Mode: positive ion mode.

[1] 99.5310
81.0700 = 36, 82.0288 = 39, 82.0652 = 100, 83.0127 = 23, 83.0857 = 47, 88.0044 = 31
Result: Unknown. Eluted at 243 s.

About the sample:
Organism: Homo sapiens
Instrument: Q Exactive
Preparation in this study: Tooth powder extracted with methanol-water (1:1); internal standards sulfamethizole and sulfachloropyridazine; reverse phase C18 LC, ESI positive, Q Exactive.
Run details: extract: methanol-water (1:1); clinical group: no disease reported; material: tooth powder; method: C18 reverse phase, ESI positive, Q Exactive
Title: phase2 1000 teeth
Tags: Teeth, Stains
